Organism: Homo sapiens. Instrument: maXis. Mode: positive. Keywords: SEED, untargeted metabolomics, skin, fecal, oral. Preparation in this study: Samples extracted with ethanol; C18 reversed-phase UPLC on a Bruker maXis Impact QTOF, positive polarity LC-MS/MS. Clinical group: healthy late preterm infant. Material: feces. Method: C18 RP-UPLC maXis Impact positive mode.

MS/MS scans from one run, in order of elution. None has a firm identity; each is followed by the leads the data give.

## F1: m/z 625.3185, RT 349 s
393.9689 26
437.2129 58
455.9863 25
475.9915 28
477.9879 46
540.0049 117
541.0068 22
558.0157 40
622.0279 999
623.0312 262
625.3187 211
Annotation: Best ion formula, uncertain: C30H50NaO12+. A better scan would help confirm this. Much of the strong signal is not assigned to this ion.

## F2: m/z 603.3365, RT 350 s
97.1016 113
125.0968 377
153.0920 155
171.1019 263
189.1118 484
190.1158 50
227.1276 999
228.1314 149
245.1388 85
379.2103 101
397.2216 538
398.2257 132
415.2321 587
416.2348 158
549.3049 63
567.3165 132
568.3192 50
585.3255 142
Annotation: Best ion formula, uncertain: C30H51O12+.
Assigned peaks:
  585.3255: C30H49O11+
  567.3165: C30H47O10+
  549.3049: C30H45O9+
  415.2321: C21H35O8+
  397.2216: C21H33O7+
  379.2103: C21H31O6+
  245.1388: C12H21O5+
  227.1276: C12H19O4+
  189.1118: C9H17O4+
  171.1019: C9H15O3+
  153.0920: C9H13O2+
  125.0968: C8H13O+
  97.1016: C7H13+

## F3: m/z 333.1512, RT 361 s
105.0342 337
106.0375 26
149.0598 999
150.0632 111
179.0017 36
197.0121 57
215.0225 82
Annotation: Best ion formula, uncertain: C18H22NO5+. The selected precursor is its M+1 isotope peak. Estimated probability 0.51.

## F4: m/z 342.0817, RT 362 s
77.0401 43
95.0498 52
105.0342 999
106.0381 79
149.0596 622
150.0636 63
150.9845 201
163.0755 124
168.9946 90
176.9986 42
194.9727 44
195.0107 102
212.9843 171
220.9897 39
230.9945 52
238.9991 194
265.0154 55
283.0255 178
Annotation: Probably not a sample metabolite as such: calcium adduct ion, CaC17H19N2OCl+. Estimated probability 0.55.

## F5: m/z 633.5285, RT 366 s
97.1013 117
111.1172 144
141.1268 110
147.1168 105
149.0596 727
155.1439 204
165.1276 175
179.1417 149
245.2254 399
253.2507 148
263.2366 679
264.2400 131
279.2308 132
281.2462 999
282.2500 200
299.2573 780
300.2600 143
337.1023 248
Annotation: Best ion formula, uncertain: C36H73O8+. A better scan would help confirm this. Estimated probability 0.81.
Assigned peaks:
  299.2573: C18H35O3+
  281.2462: C18H33O2+
  279.2308: C18H31O2+
  263.2366: C18H31O+
  245.2254: C18H29+
  165.1276: C11H17O+
  155.1439: C10H19O+
  149.0596: C9H9O2+
  147.1168: C11H15+
  141.1268: C9H17O+
  111.1172: C8H15+
  97.1013: C7H13+

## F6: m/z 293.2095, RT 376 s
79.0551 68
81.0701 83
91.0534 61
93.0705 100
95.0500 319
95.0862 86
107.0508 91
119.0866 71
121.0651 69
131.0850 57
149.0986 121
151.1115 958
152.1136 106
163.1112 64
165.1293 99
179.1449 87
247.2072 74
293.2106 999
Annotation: The ion is C18H29O3+. A better scan would help confirm this. Estimated probability 0.92.
Assigned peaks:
  293.2106: C18H29O3+ (precursor)
  247.2072: C17H27O+
  179.1449: C12H19O+
  165.1293: C11H17O+
  163.1112: C11H15O+
  151.1115: C10H15O+
  149.0986: C10H13O+
  131.0850: C10H11+
  121.0651: C8H9O+
  119.0866: C9H11+
  107.0508: C7H7O+
  95.0862: C7H11+
  95.0500: C6H7O+
  93.0705: C7H9+
  91.0534: C7H7+
  81.0701: C6H9+
  79.0551: C6H7+
Ranked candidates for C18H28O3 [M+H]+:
  FA 18:4+1O, CCC=CCC1C(=O)C=CC1CCCCCCCC(=O)O, p=9%
  not listed, p=91%

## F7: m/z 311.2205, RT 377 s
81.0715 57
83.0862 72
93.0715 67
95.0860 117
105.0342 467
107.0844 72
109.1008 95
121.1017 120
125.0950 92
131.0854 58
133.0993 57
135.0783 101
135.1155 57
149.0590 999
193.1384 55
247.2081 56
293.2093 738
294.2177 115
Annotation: The ion is C18H31O4+. A better scan would help confirm this. Estimated probability 0.95.
Assigned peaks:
  247.2081: C17H27O+
  149.0590: C9H9O2+
  131.0854: C10H11+
  121.1017: C9H13+
  109.1008: C8H13+
  107.0844: C8H11+
  105.0342: C7H5O+
  95.0860: C7H11+
  93.0715: C7H9+
  83.0862: C6H11+
  81.0715: C6H9+

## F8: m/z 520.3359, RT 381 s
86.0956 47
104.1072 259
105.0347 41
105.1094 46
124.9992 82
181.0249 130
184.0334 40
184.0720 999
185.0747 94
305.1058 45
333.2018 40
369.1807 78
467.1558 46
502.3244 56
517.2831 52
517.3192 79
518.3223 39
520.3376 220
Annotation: The ion is C26H51NO7P+.

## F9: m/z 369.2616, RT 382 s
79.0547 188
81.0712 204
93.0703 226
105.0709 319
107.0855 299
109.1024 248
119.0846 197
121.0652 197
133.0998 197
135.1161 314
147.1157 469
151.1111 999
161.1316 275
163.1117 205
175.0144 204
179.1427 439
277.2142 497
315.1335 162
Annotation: Likely the lipid MG 18:3;O (C21H36O5, [M+H]+). Estimated probability 0.70.
Assigned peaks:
  179.1427: C12H19O+
  163.1117: C11H15O+
  151.1111: C10H15O+
  135.1161: C10H15+
  121.0652: C8H9O+
  119.0846: C9H11+
  109.1024: C8H13+
  107.0855: C8H11+
  105.0709: C8H9+
  93.0703: C7H9+
  81.0712: C6H9+
  79.0547: C6H7+

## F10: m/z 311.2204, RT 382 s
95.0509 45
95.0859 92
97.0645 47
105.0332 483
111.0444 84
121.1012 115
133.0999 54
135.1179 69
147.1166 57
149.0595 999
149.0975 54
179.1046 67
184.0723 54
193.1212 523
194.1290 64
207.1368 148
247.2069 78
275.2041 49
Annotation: The ion is C18H31O4+. A better scan would help confirm this. Estimated probability 0.92.
Assigned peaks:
  275.2041: C18H27O2+
  247.2069: C17H27O+
  149.0975: C10H13O+
  149.0595: C9H9O2+
  147.1166: C11H15+
  135.1179: C10H15+
  121.1012: C9H13+
  111.0444: C6H7O2+
  105.0332: C7H5O+
  97.0645: C6H9O+
  95.0859: C7H11+
  95.0509: C6H7O+

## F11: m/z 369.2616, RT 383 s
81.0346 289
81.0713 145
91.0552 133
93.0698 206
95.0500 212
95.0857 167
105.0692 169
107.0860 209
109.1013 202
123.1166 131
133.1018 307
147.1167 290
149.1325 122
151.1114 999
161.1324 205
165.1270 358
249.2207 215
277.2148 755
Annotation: Ion C21H37O5+, likely [M+H]+ of C21H36O5; structure open. A better scan would help confirm this. Estimated probability 0.71.
Assigned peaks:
  277.2148: C18H29O2+
  249.2207: C17H29O+
  165.1270: C11H17O+
  161.1324: C12H17+
  151.1114: C10H15O+
  149.1325: C11H17+
  147.1167: C11H15+
  133.1018: C10H13+
  123.1166: C9H15+
  109.1013: C8H13+
  107.0860: C8H11+
  105.0692: C8H9+
  95.0857: C7H11+
  95.0500: C6H7O+
  93.0698: C7H9+
  91.0552: C7H7+
  81.0713: C6H9+
  81.0346: C5H5O+

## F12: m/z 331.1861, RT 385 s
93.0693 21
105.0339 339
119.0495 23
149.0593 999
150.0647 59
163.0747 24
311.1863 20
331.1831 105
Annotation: Tentatively 2-(2-heptoxyethoxy)ethyl benzoate, CCCCCCCOCCOCCOC(=O)c1ccccc1 (C18H28O4, [M+Na]+). Estimated probability 0.58.
Assigned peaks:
  105.0339: C7H5O+
Ranked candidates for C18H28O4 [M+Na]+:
  2-(2-heptoxyethoxy)ethyl benzoate, CCCCCCCOCCOCCOC(=O)c1ccccc1, p=58%
  not listed, p=42%

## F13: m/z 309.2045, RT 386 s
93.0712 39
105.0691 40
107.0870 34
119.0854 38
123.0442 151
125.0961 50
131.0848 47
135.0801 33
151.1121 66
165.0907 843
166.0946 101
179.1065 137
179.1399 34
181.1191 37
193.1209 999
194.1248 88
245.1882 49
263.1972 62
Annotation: Ion C18H29O4+, likely [M+H]+ of C18H28O4; structure open. Estimated probability 0.95.
Assigned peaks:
  179.1065: C11H15O2+
  165.0907: C10H13O2+
  151.1121: C10H15O+
  131.0848: C10H11+
  125.0961: C8H13O+
  123.0442: C7H7O2+

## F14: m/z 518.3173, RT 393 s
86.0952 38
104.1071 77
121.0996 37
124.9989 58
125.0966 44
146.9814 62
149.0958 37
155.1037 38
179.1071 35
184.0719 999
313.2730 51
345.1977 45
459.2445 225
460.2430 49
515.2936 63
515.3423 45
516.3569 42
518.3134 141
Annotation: The ion is C24H50NNaO7P+. A better scan would help confirm this. Estimated probability 0.96.
Assigned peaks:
  460.2430: C20H40NNaO7P+
  313.2730: C19H37O3+
  146.9814: C2H5NaO4P+
  125.0966: C8H13O+
  104.1071: C5H14NO+

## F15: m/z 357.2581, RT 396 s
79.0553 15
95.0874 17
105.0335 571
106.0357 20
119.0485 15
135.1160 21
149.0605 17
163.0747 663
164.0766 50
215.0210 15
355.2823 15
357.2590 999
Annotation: Formula candidates: C19H37N2O2S+ (87% of fragment height).

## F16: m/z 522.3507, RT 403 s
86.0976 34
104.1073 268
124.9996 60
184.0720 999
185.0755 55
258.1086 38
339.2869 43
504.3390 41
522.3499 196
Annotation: The ion is C26H53NO7P+.

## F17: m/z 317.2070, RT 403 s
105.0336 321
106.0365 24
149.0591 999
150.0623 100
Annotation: Best ion formula, uncertain: C18H30NaO3+. Another ion of the same compound would help confirm this. Estimated probability 0.76.

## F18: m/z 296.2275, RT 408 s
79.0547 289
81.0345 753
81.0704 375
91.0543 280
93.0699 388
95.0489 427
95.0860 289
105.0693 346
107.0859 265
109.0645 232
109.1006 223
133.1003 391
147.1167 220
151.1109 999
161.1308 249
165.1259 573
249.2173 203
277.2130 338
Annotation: A weak lead: FA 18:3;O, C18H30O3, [M+H]+. The selected precursor is its M+1 isotope peak. Estimated probability 0.57.

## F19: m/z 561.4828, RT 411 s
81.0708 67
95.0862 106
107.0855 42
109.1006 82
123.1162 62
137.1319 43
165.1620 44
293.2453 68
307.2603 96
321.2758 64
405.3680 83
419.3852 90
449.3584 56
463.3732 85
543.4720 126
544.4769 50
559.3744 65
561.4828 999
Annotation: Precursor loses H2O to 543.4720.

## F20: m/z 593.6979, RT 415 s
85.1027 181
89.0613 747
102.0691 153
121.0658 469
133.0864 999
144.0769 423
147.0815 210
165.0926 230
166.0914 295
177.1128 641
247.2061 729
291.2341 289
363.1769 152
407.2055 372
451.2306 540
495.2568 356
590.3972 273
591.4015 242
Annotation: Fragments with one fitting formula: 89.0613 C4H9O2+, 85.1027 C6H13+. Commonly read as 89.0613 (polyethylene glycol unit), though other structures fit.

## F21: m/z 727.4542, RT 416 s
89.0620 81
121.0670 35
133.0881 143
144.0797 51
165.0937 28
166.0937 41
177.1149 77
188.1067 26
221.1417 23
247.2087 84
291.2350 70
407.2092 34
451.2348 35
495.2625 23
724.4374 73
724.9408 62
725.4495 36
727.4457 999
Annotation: Fragments with one fitting formula: 89.0620 C4H9O2+. Commonly read as 89.0620 (polyethylene glycol unit), though other structures fit.

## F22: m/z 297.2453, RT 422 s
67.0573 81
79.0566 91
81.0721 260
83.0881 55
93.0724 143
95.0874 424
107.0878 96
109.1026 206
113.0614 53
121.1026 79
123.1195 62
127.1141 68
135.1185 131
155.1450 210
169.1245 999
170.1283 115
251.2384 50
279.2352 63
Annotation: The ion is C18H33O3+. A better scan would help confirm this. Estimated probability 0.93.
Assigned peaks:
  279.2352: C18H31O2+
  251.2384: C17H31O+
  169.1245: C10H17O2+
  155.1450: C10H19O+
  135.1185: C10H15+
  127.1141: C8H15O+
  123.1195: C9H15+
  121.1026: C9H13+
  113.0614: C6H9O2+
  109.1026: C8H13+
  107.0878: C8H11+
  95.0874: C7H11+
  81.0721: C6H9+
  79.0566: C6H7+

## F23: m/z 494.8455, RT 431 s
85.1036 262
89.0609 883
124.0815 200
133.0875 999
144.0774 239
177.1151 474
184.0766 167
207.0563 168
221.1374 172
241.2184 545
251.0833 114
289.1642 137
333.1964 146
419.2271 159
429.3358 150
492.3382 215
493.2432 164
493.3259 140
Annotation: Fragments with one fitting formula: 89.0609 C4H9O2+, 85.1036 C6H13+. Commonly read as 89.0609 (polyethylene glycol unit), though other structures fit.

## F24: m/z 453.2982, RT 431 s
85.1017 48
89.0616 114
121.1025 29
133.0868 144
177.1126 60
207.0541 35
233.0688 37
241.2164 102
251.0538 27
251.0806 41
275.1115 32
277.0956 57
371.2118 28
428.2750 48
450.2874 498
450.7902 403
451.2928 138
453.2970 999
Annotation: Best ion formula, uncertain: C27H42NaO4+. Another ion of the same compound would help confirm this.

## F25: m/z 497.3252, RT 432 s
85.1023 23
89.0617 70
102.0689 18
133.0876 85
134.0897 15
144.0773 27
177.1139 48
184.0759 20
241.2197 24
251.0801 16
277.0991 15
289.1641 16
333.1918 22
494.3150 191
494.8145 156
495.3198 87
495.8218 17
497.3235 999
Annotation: Fragments with one fitting formula: 89.0617 C4H9O2+, 85.1023 C6H13+. Commonly read as 89.0617 (polyethylene glycol unit), though other structures fit.
